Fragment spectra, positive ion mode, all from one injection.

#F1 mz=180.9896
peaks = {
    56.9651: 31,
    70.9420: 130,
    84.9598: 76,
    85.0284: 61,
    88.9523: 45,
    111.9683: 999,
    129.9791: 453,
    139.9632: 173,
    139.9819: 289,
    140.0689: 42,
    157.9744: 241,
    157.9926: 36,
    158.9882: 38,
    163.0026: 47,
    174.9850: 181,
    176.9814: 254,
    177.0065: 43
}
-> Reads as inorganic or metal-containing ion. RT = 1.8 min

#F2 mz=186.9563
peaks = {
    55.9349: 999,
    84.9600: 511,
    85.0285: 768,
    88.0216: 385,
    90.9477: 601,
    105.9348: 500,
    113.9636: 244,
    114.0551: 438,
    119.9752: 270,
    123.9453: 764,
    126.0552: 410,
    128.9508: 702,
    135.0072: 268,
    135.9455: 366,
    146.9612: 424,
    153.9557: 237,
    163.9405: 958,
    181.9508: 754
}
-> Reads as inorganic or metal-containing ion. RT = 1.9 min

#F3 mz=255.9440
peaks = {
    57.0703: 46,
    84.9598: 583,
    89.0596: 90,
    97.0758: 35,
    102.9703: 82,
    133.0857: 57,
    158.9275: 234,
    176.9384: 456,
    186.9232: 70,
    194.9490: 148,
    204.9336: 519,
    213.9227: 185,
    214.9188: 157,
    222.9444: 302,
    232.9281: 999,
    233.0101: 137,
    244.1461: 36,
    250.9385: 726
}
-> Reads as inorganic or metal-containing ion. RT = 1.9 min

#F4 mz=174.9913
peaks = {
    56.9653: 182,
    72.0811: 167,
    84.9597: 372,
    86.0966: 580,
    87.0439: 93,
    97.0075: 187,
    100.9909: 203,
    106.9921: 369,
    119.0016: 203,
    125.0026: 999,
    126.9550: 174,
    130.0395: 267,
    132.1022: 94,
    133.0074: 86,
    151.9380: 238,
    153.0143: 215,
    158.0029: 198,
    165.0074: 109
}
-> Reads as inorganic or metal-containing ion. A better scan would help confirm this. RT = 1.8 min

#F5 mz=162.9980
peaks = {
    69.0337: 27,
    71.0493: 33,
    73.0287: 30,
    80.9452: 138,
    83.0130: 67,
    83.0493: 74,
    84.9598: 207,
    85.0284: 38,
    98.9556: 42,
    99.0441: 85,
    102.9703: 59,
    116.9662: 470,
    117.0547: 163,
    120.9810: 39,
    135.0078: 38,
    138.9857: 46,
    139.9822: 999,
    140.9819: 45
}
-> Reads as inorganic or metal-containing ion. A better scan would help confirm this. RT = 1.8 min

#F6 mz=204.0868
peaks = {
    60.0449: (999, "C2H6NO+"),
    84.0447: 22,
    84.9598: 71,
    85.0286: (76, "C4H5O2+"),
    114.0551: 21,
    117.0547: 21,
    126.0552: (45, "C6H8NO2+ (loss of C2H6O3)"),
    139.9823: 74,
    145.0499: (45, "C6H9O4+ (loss of C2H5NO)"),
    146.0602: 74,
    163.0025: 51,
    163.9403: 64,
    181.9509: 54,
    188.0705: 116,
    204.0865: (116, "C8H14NO5+ precursor")
}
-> Tentative composition C8H14NO5+. Another ion of the same compound would help confirm this. RT = 1.8 min

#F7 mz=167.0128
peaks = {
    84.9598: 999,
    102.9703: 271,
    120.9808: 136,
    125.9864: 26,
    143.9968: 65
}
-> Reads as inorganic or metal-containing ion. RT = 1.9 min

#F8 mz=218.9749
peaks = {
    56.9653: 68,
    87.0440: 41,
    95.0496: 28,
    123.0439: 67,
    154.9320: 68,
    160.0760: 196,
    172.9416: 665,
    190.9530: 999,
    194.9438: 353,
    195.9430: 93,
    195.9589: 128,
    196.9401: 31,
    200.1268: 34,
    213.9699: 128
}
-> Reads as inorganic or metal-containing ion. RT = 1.9 min
